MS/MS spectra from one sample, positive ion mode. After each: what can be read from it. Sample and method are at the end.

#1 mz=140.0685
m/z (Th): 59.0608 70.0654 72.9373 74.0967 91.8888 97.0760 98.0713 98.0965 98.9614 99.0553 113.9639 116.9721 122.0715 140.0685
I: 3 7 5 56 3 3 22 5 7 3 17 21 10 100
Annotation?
By mass alone: 99.0553 C4H7N2O+, 98.0713 C4H8N3+, 70.0654 C4H8N+, 59.0608 C2H7N2+. Eluted at 408 s.

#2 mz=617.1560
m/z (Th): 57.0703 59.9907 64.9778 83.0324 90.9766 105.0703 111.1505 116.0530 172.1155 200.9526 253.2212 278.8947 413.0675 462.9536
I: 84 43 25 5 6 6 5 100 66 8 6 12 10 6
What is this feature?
By mass alone: 105.0703 C8H9+, 57.0703 C4H9+. Eluted at 405 s.

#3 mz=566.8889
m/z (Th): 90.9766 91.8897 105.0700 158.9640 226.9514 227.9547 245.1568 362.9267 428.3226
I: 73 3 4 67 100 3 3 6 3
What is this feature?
Likely inorganic or metal-containing ion. Estimated probability 0.80. Eluted at 400 s.

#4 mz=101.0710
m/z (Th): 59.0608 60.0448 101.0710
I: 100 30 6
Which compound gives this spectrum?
C4H9N2O+; most likely C4H8N2O as [M+H]+. No structure assigned. Estimated probability 0.80. Eluted at 404 s.
Ranked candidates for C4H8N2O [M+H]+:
N-(1-aminoethenyl)acetamide, C=C(N)NC(C)=O 19%
N-(methyliminomethyl)acetamide, CN=CNC(C)=O 7%
none of these 74%
Peaks:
101.0710 precursor
60.0448 C2H6NO+ (C2H3N lost)
59.0608 C2H7N2+ (C2H2O lost)

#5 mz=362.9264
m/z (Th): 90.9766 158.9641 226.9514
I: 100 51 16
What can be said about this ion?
Likely salt cluster ion: C5H5O10Na6+. Estimated probability 0.94. Eluted at 401 s.

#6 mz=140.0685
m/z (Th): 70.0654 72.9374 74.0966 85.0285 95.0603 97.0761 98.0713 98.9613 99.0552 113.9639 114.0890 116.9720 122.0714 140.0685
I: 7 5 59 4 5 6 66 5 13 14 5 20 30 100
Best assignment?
By mass alone: 99.0552 C4H7N2O+, 98.0713 C4H8N3+, 95.0603 C5H7N2+, 70.0654 C4H8N+. Eluted at 419 s.

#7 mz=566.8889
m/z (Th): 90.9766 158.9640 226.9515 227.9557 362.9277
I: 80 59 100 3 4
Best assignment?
Likely inorganic or metal-containing ion. Estimated probability 0.80. Eluted at 422 s.

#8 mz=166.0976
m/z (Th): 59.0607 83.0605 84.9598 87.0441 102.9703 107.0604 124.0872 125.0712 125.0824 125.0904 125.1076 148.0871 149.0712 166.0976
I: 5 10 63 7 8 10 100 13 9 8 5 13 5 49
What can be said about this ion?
C8H12N3O+; most likely C8H11N3O as [M+H]+. No structure assigned. Estimated probability 0.87. Eluted at 397 s.
Ranked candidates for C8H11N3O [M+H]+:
N-(2,4-diaminophenyl)acetamide, CC(=O)Nc1ccc(N)cc1N 8%
CC(=O)Nc1cnc(C)nc1C (in silico) 5%
N-(2,5-dimethylpyrimidin-4-yl)acetamide, CC(=O)Nc1nc(C)ncc1C (in silico) 3%
none of these 84%
Peaks:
166.0976 precursor
149.0712 C8H9N2O+ (NH3 lost)
148.0871 C8H10N3+ (H2O lost)
125.0712 C6H9N2O+ (C2H3N lost)
124.0872 C6H10N3+ (C2H2O lost)
107.0604 C6H7N2+ (C2H5NO lost)
83.0605 C4H7N2+ (C4H5NO lost)
59.0607 C2H7N2+

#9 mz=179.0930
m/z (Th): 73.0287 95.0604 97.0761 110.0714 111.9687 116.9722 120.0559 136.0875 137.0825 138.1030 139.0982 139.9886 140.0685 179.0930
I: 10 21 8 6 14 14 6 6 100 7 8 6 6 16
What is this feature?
Tentative composition C8H11N4O+. Estimated probability 0.79. Eluted at 427 s.
Peaks:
179.0930 precursor
137.0825 C6H9N4+ (C2H2O lost)
136.0875 C7H10N3+ (HNCO lost)
120.0559 C6H6N3+ (C2H5NO lost)
110.0714 C5H8N3+ (C3H3NO lost)
97.0761 C5H9N2+ (C3H2N2O lost)
95.0604 C5H7N2+ (C3H4N2O lost)

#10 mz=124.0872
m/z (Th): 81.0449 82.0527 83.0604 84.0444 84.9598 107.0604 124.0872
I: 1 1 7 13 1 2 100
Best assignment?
Ion formula C6H10N3+; adduct and structure open. Eluted at 401 s.

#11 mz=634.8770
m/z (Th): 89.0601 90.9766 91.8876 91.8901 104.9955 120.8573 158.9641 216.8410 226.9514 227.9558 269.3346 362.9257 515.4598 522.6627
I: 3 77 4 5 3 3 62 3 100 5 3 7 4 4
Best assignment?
Likely inorganic or metal-containing ion. Estimated probability 0.80. Eluted at 415 s.

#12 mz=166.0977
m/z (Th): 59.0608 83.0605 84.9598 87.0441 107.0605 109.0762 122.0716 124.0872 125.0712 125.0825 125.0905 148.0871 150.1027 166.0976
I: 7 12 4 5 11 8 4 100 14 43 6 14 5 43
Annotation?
C8H12N3O+; most likely C8H11N3O as [M+H]+. No structure assigned. Estimated probability 0.89. Eluted at 431 s.
Ranked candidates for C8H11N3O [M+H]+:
N-(2,5-dimethylpyrimidin-4-yl)acetamide, CC(=O)Nc1nc(C)ncc1C (in silico) 9%
CC(=O)Nc1cnc(C)nc1C (in silico) 4%
CC(=O)Nc1nc(C)cnc1C (in silico) 4%
none of these 83%
Peaks:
166.0976 precursor
148.0871 C8H10N3+ (H2O lost)
125.0712 C6H9N2O+ (C2H3N lost)
124.0872 C6H10N3+ (C2H2O lost)
122.0716 C6H8N3+ (C2H4O lost)
109.0762 C6H9N2+ (C2H3NO lost)
107.0605 C6H7N2+ (C2H5NO lost)
83.0605 C4H7N2+ (C4H5NO lost)
59.0608 C2H7N2+

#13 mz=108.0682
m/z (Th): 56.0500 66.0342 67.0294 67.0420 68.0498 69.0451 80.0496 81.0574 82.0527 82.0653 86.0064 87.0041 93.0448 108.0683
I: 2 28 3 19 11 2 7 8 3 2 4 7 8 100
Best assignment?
Precursor loses HCN to 81.0574. By mass alone: 93.0448 C5H5N2+, 80.0496 C5H6N+, 69.0451 C3H5N2+, 68.0498 C4H6N+, 67.0294 C3H3N2+, 66.0342 C4H4N+, 56.0500 C3H6N+. Eluted at 432 s.

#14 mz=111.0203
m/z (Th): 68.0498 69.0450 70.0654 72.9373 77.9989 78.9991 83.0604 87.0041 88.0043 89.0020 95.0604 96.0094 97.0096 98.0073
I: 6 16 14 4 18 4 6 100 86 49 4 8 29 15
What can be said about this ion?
Unassigned. Eluted at 410 s.

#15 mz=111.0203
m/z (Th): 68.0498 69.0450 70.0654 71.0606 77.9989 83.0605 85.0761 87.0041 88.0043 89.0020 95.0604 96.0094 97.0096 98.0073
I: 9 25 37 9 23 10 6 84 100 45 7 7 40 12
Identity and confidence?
No confident match or formula. Eluted at 421 s.

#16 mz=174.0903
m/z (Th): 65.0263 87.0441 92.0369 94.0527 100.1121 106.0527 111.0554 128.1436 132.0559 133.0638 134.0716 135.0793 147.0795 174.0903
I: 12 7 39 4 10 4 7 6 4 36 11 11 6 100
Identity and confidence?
Precursor loses HCN to 147.0795. By mass alone: 134.0716 C7H8N3+, 100.1121 C6H14N+. Eluted at 428 s.

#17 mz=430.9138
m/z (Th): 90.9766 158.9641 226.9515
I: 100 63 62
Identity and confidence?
Likely salt cluster ion: C6H6O12Na7+. Estimated probability 0.84. Eluted at 429 s.

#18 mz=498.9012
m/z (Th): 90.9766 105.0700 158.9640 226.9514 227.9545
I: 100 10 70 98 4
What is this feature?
Likely salt cluster ion: C7H3O10F6Na6+. Estimated probability 0.96. Eluted at 423 s.

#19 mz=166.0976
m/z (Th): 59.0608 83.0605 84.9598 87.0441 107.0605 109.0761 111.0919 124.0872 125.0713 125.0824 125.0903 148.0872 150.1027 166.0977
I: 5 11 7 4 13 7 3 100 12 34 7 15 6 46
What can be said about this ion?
C8H12N3O+; most likely C8H11N3O as [M+H]+. No structure assigned. Estimated probability 0.88. Eluted at 420 s.
Ranked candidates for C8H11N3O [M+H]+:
N-(2,5-dimethylpyrimidin-4-yl)acetamide, CC(=O)Nc1nc(C)ncc1C (in silico) 9%
CC(=O)Nc1cnc(C)nc1C (in silico) 4%
CC(=O)Nc1nc(C)cnc1C (in silico) 4%
none of these 83%
Peaks:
166.0977 precursor
148.0872 C8H10N3+ (H2O lost)
125.0713 C6H9N2O+ (C2H3N lost)
124.0872 C6H10N3+ (C2H2O lost)
109.0761 C6H9N2+ (C2H3NO lost)
107.0605 C6H7N2+ (C2H5NO lost)
83.0605 C4H7N2+ (C4H5NO lost)
59.0608 C2H7N2+

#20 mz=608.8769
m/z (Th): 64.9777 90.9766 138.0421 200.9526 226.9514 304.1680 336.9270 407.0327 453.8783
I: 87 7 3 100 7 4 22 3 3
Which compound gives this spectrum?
Likely inorganic or metal-containing ion. Estimated probability 0.80. Eluted at 410 s.

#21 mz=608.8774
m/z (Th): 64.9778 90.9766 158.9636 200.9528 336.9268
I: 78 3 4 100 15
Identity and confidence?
Likely inorganic or metal-containing ion. Estimated probability 0.80. Eluted at 424 s.

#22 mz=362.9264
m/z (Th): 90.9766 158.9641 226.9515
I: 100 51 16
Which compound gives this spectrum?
Likely salt cluster ion: C5H5O10Na6+. Estimated probability 0.94. Eluted at 426 s.

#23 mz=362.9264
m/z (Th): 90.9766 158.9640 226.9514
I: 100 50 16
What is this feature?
Likely salt cluster ion: C5H5O10Na6+. Estimated probability 0.94. Eluted at 412 s.

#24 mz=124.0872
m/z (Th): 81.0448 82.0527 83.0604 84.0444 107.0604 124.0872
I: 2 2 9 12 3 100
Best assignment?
Ion formula C6H10N3+; adduct and structure open. Class: Diazines. Estimated probability 1.00. Eluted at 412 s.
Peaks:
124.0872 precursor
107.0604 C6H7N2+ (NH3 lost)
83.0604 C4H7N2+ (C2H3N lost)
81.0448 C4H5N2+ (C2H5N lost)

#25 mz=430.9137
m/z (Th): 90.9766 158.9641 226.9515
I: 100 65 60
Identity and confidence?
Likely salt cluster ion: C6H6O12Na7+. Estimated probability 0.84. Eluted at 418 s.

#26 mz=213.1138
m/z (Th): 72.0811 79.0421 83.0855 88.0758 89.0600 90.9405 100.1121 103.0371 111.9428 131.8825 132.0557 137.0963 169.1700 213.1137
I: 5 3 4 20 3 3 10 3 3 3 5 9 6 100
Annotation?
Tentative composition C12H13N4+. Another ion of the same compound would help confirm this. Eluted at 427 s.

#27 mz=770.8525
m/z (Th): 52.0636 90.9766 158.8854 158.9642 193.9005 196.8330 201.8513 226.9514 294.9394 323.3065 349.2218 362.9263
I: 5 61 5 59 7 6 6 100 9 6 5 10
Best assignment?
Likely salt cluster ion: C11H11O22Na12+. A better scan would help confirm this. Estimated probability 0.82. Eluted at 415 s.

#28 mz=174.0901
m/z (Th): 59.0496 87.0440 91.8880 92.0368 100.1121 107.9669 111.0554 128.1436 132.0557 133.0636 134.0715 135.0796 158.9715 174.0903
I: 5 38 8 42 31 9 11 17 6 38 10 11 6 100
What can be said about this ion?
By mass alone: 134.0715 C7H8N3+, 132.0557 C7H6N3+, 100.1121 C6H14N+, 59.0496 C3H7O+. Eluted at 410 s.

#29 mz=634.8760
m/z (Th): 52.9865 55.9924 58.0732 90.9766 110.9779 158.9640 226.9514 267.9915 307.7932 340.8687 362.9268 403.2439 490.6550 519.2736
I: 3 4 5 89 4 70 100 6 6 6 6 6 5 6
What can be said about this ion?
Likely inorganic or metal-containing ion. Estimated probability 0.80. Eluted at 398 s.

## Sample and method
Instrument: Q Exactive
Study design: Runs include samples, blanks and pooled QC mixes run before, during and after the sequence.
Project: Laboratory UC Berkeley Metabolomics
Repository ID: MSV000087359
